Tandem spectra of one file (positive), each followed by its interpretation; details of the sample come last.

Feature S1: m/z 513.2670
127.0868	867	C6H11N2O+
155.0816	999	C7H11N2O2+
169.1333	136	C9H17N2O+
203.1027	613	C8H15N2O4+
212.1035	99	C9H14N3O3+
226.1558	72	C11H20N3O2+
236.1398	172	C12H18N3O2+
242.1134	136	C10H16N3O4+
254.1504	133	C12H20N3O3+
258.1462	73
260.1238	385	C10H18N3O5+
283.1773	88	C13H23N4O3+
311.1719	163	C14H23N4O4+
513.2679	550	C22H37N6O8+ precursor
Interpretation: [M+H]+ of C22H36N6O8; probably CC(C)C(NC(=O)C1CCCN1C(=O)CN)C(=O)NCC(=O)N1CCCC1C(=O)NC(CO)C(=O)O or a near isomer. Likely class: Polypeptides. Elutes at 62 s.
Possible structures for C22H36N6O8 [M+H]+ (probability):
- CC(C)C(NC(=O)C1CCCN1C(=O)CN)C(=O)NCC(=O)N1CCCC1C(=O)NC(CO)C(=O)O (0.72)
- not listed (0.28)

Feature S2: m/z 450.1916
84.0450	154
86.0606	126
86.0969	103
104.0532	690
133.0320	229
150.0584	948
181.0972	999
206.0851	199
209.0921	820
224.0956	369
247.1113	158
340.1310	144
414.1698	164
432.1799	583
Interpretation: Losses from the precursor: 2 H2O to 414.1698, C8H13NO5 to 247.1113. Fragments with one fitting formula: 86.0969 C5H12N+, 86.0606 C4H8NO+, 84.0450 C4H6NO+. Formula candidates: C18H32N3O8S+, score 0.18. Elutes at 63 s.

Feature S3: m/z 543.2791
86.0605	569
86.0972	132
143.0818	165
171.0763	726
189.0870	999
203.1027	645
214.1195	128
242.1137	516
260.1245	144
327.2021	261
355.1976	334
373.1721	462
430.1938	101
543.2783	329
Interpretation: Fragments with one fitting formula: 171.0763 C7H11N2O3+, 143.0818 C6H11N2O2+, 86.0605 C4H8NO+. Elutes at 64 s.

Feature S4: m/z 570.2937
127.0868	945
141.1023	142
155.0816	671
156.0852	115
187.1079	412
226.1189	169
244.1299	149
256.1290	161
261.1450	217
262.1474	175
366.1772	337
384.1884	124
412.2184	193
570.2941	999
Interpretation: Fragments with one fitting formula: 155.0816 C7H11N2O2+, 141.1023 C7H13N2O+, 127.0868 C6H11N2O+. Elutes at 64 s.

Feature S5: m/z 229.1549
86.0970	626	C5H12N+ loss of C6H9NO3
116.0709	999	C5H10NO2+ loss of C6H11NO
164.9853	26
183.1501	20
229.1552	664	C11H21N2O3+ precursor
Interpretation: Tentatively H-Ile-Pro-OH, CCC(C)C(N)C(=O)N1CCCC1C(=O)O or a related isomer (C11H20N2O3, [M+H]+). Elutes at 65 s.
Possible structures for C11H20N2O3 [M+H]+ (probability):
- H-Ile-Pro-OH, CCC(C)C(N)C(=O)N1CCCC1C(=O)O (0.09)
- Leucylproline, CC(C)CC(N)C(=O)N1CCCC1C(=O)O (0.09)
- not listed (0.82)

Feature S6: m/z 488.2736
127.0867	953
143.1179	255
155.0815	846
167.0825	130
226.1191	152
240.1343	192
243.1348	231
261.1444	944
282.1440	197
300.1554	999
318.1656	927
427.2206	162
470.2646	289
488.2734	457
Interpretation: Fragments with one fitting formula: 155.0815 C7H11N2O2+, 143.1179 C7H15N2O+, 127.0867 C6H11N2O+. Formula candidates: C24H39N3NaO6+, score 0.40. Elutes at 65 s.

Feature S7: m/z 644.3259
127.0865	446	C6H11N2O+
141.1022	205	C7H13N2O+
155.0813	519	C7H11N2O2+
169.0973	236	C8H13N2O2+
226.1188	223	C10H16N3O3+
243.1333	229
256.1292	258	C11H18N3O4+
261.1443	999	C11H21N2O5+
300.1553	371	C13H22N3O5+
318.1663	207	C13H24N3O6+
366.1767	553
384.1887	291	C16H26N5O6+
486.2541	289
644.3270	955	C27H46N7O11+ precursor
Interpretation: C27H46N7O11+; most likely C27H45N7O11 as [M+H]+. No structure assigned. Elutes at 66 s.

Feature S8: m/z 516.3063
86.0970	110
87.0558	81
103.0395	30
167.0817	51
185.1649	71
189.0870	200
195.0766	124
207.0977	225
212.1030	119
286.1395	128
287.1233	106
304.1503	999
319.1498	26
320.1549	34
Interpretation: Fragments with one fitting formula: 167.0817 C8H11N2O2+, 87.0558 C3H7N2O+, 86.0970 C5H12N+. Formula candidates: C28H42N3O6+, score 0.13. Elutes at 68 s.

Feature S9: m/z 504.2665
86.0607	447	C4H8NO+
86.0970	299	C5H12N+
127.0867	267	C6H11N2O+
143.0821	76	C6H11N2O2+
155.0815	320	C7H11N2O2+
160.0612	41
171.0764	140	C7H11N2O3+
240.1719	49	C12H22N3O2+
244.1295	83	C10H18N3O4+
245.1129	257	C10H17N2O5+
263.1238	999	C10H19N2O6+
268.1660	62	C13H22N3O3+
486.2601	57
504.2664	119	C21H38N5O9+ precursor
Interpretation: C21H38N5O9+; most likely C21H37N5O9 as [M+H]+. No structure assigned. Elutes at 68 s.

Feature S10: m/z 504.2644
86.0605	434	C4H8NO+
86.0970	315	C5H12N+
127.0867	109	C6H11N2O+
143.0818	62	C6H11N2O2+
147.0761	29
155.0817	125	C7H11N2O2+
160.0607	48	C6H10NO4+
171.0767	111	C7H11N2O3+
227.1020	30
244.1294	121	C10H18N3O4+
245.1134	257	C10H17N2O5+
263.1237	999	C10H19N2O6+
334.1600	67
504.2664	125	C21H38N5O9+ precursor
Interpretation: C21H38N5O9+; most likely C21H37N5O9 as [M+H]+. No structure assigned. Elutes at 70 s.

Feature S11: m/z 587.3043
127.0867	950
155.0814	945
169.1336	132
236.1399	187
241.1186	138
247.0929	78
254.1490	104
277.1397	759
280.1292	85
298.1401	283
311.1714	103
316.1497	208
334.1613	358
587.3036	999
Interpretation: Fragments with one fitting formula: 169.1336 C9H17N2O+, 155.0814 C7H11N2O2+, 127.0867 C6H11N2O+. Formula candidates: C25H43N6O10+, score 0.41. Elutes at 71 s.

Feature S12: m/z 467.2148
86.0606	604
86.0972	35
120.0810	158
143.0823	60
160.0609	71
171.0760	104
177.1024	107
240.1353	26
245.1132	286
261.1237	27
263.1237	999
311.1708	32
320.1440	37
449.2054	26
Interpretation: Fragments with one fitting formula: 160.0609 C6H10NO4+, 120.0810 C8H10N+, 86.0606 C4H8NO+. Elutes at 71 s.

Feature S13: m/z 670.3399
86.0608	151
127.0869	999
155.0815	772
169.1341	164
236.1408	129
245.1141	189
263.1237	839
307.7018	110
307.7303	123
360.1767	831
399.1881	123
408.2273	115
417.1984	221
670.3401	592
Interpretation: Fragments with one fitting formula: 169.1341 C9H17N2O+, 155.0815 C7H11N2O2+, 127.0869 C6H11N2O+. Elutes at 72 s.

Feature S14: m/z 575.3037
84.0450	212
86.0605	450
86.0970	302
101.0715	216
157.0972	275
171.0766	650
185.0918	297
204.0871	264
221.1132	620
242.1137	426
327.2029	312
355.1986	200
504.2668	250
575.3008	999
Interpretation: Fragments with one fitting formula: 171.0766 C7H11N2O3+, 157.0972 C7H13N2O2+, 101.0715 C4H9N2O+, 86.0970 C5H12N+, 86.0605 C4H8NO+, 84.0450 C4H6NO+. Formula candidates: C24H43N6O10+, score 0.35. Elutes at 72 s.

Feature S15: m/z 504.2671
86.0606	383	C4H8NO+
86.0970	230	C5H12N+
132.0649	22
143.0813	55	C6H11N2O2+
160.0603	38
171.0764	94	C7H11N2O3+
244.1307	50
245.1130	214	C10H17N2O5+
263.1238	999	C10H19N2O6+
334.1599	45
504.2669	53	C21H38N5O9+ precursor
Interpretation: C21H38N5O9+; most likely C21H37N5O9 as [M+H]+. No structure assigned. Elutes at 74 s.

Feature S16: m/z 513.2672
127.0868	999	C6H11N2O+
155.0815	991	C7H11N2O2+
169.1337	132	C9H17N2O+
203.1029	704	C8H15N2O4+
212.1030	142	C9H14N3O3+
236.1393	182	C12H18N3O2+
242.1137	169	C10H16N3O4+
254.1499	150	C12H20N3O3+
260.1243	449	C10H18N3O5+
283.1758	130	C12H27O7+
307.7016	109
307.7306	116
311.1717	157	C14H23N4O4+
513.2667	662	C22H37N6O8+ precursor
Interpretation: [M+H]+ of C22H36N6O8; probably CC(C)C(NC(=O)C1CCCN1C(=O)CN)C(=O)NCC(=O)N1CCCC1C(=O)NC(CO)C(=O)O or a near isomer. Elutes at 74 s.
Possible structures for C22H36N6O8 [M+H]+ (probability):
- CC(C)C(NC(=O)C1CCCN1C(=O)CN)C(=O)NCC(=O)N1CCCC1C(=O)NC(CO)C(=O)O (0.71)
- not listed (0.29)

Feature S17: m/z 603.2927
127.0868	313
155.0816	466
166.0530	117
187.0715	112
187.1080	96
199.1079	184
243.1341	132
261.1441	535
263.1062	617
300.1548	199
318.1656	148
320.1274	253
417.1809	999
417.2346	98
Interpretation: Fragments with one fitting formula: 155.0816 C7H11N2O2+, 127.0868 C6H11N2O+. Elutes at 75 s.

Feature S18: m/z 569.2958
86.0607	295	C4H8NO+
86.0970	92	C5H12N+
127.0868	388	C6H11N2O+
132.0657	314	C5H10NO3+
143.0818	340	C6H11N2O2+
155.0815	413	C7H11N2O2+
171.0765	443	C7H11N2O3+
183.1495	57	C10H19N2O+
222.1608	52	C12H20N3O+
245.1133	999	C10H17N2O5+
250.1547	102	C13H20N3O2+
268.1648	63
302.1351	357	C12H20N3O6+
569.2952	372	C25H41N6O9+ precursor
Interpretation: Tentative composition C25H41N6O9+. Elutes at 76 s.
Possible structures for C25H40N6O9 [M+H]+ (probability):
- CC(C)CC(NC(=O)C1CCCN1C(=O)CN)C(=O)NCC(=O)N1CC(O)CC1C(=O)N1CC(O)CC1C(=O)O (in silico) (0.14)
- not listed (0.86)

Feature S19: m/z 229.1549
86.0970	476	C5H12N+ loss of C6H9NO3
116.0709	999	C5H10NO2+ loss of C6H11NO
229.1549	164	C11H21N2O3+ precursor
Interpretation: Tentatively H-Ile-Pro-OH, CCC(C)C(N)C(=O)N1CCCC1C(=O)O or a related isomer (C11H20N2O3, [M+H]+). Likely class: Carboxylic acids and derivatives. Elutes at 76 s.
Possible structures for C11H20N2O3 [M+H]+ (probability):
- H-Ile-Pro-OH, CCC(C)C(N)C(=O)N1CCCC1C(=O)O (0.42)
- Leucylproline, CC(C)CC(N)C(=O)N1CCCC1C(=O)O (0.24)
- not listed (0.34)

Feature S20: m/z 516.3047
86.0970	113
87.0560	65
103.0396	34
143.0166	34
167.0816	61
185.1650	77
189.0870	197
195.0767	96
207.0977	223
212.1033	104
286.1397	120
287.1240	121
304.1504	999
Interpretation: Fragments with one fitting formula: 167.0816 C8H11N2O2+, 86.0970 C5H12N+. Formula candidates: C26H43N3NaO6+, score 0.27. Elutes at 77 s.

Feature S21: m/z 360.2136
86.0970	211	C5H12N+
120.0812	26
127.0868	999	C6H11N2O+
128.0706	33
155.0815	741	C7H11N2O2+
183.1494	40
190.1072	91
206.1378	58
240.1713	63	C12H22N3O2+ loss of C5H4N4
268.1659	74
285.1815	36
303.1908	148
342.2029	245
360.2133	168	C17H26N7O2+ precursor
Interpretation: Tentative composition C17H26N7O2+. Elutes at 77 s.

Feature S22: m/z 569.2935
86.0606	255	C4H8NO+
86.0971	113	C5H12N+
127.0869	354	C6H11N2O+
132.0657	311	C5H10NO3+
143.0817	305	C6H11N2O2+
155.0817	384	C7H11N2O2+
171.0764	422	C7H11N2O3+
183.1500	58	C10H19N2O+
245.1133	999	C10H17N2O5+
250.1550	120	C13H20N3O2+
268.1655	58	C13H22N3O3+
302.1348	336	C12H20N3O6+
325.1875	90	C15H25N4O4+
569.2941	372	C25H41N6O9+ precursor
Interpretation: Tentative composition C25H41N6O9+. Elutes at 77 s.
Possible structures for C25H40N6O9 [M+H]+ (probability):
- CC(C)CC(NC(=O)C1CCCN1C(=O)CN)C(=O)NCC(=O)N1CC(O)CC1C(=O)N1CC(O)CC1C(=O)O (in silico) (0.14)
- not listed (0.86)

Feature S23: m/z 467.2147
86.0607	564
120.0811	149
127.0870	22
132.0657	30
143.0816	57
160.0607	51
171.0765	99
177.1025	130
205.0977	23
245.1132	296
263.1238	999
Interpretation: Fragments with one fitting formula: 171.0765 C7H11N2O3+, 160.0607 C6H10NO4+, 143.0816 C6H11N2O2+, 120.0811 C8H10N+, 86.0607 C4H8NO+. Formula candidates: C21H31N4O8+, score 0.15. Elutes at 78 s.

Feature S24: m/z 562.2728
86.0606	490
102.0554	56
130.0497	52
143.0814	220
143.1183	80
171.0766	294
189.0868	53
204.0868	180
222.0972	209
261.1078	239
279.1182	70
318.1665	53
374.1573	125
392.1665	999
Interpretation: Fragments with one fitting formula: 171.0766 C7H11N2O3+, 143.1183 C7H15N2O+, 143.0814 C6H11N2O2+, 130.0497 C5H8NO3+, 102.0554 C4H8NO2+, 86.0606 C4H8NO+. Formula candidates: C23H40N5O11+, score 0.11. Elutes at 80 s.

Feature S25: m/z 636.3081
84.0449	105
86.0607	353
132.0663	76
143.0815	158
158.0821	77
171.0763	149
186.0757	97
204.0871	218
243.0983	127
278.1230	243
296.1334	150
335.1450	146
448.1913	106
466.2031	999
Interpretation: Fragments with one fitting formula: 171.0763 C7H11N2O3+, 143.0815 C6H11N2O2+, 84.0449 C4H6NO+. Elutes at 84 s.

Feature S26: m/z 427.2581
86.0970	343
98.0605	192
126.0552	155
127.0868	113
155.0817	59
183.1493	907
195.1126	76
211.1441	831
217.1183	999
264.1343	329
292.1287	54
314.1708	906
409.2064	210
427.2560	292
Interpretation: Fragments with one fitting formula: 155.0817 C7H11N2O2+, 127.0868 C6H11N2O+, 126.0552 C6H8NO2+, 98.0605 C5H8NO+, 86.0970 C5H12N+. Elutes at 85 s.

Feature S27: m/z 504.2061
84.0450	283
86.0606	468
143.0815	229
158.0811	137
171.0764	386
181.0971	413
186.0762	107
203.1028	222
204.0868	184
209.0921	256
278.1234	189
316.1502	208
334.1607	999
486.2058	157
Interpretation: Fragments with one fitting formula: 171.0764 C7H11N2O3+, 158.0811 C7H12NO3+, 143.0815 C6H11N2O2+, 86.0606 C4H8NO+, 84.0450 C4H6NO+. Elutes at 86 s.

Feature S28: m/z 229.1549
86.0970	485	C5H12N+ loss of C6H9NO3
116.0709	999	C5H10NO2+ loss of C6H11NO
212.1111	40
229.1550	168	C11H21N2O3+ precursor
Interpretation: Tentatively H-Ile-Pro-OH, CCC(C)C(N)C(=O)N1CCCC1C(=O)O or a related isomer (C11H20N2O3, [M+H]+). Likely class: Carboxylic acids and derivatives. Elutes at 88 s.
Possible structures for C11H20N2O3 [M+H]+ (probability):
- H-Ile-Pro-OH, CCC(C)C(N)C(=O)N1CCCC1C(=O)O (0.18)
- Leucylproline, CC(C)CC(N)C(=O)N1CCCC1C(=O)O (0.14)
- not listed (0.68)

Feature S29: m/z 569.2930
86.0606	324	C4H8NO+
86.0968	157	C5H12N+
127.0868	452	C6H11N2O+
132.0657	308	C5H10NO3+
143.0816	390	C6H11N2O2+
155.0814	400	C7H11N2O2+
171.0764	521	C7H11N2O3+
183.1491	138	C10H19N2O+
189.0865	139	C7H13N2O4+
245.1132	999	C10H17N2O5+
250.1552	71	C13H20N3O2+
286.1404	134	C12H20N3O5+
302.1344	323	C12H20N3O6+
569.2935	468	C25H41N6O9+ precursor
Interpretation: Tentative composition C25H41N6O9+. Elutes at 89 s.
Possible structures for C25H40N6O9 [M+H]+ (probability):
- CC(C)CC(NC(=O)C1CCCN1C(=O)CN)C(=O)NCC(=O)N1CC(O)CC1C(=O)N1CC(O)CC1C(=O)O (in silico) (0.14)
- not listed (0.86)

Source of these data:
Species: Pseudomonas sp.
Acquired on: Q-Exactive
Strain: SVMP4
Data set: Non-targted MS/MS Natural Product Screening of Pseudomonas strains
Tags: Natural Product Discovery, Pseudomonas, MS/MS
Repository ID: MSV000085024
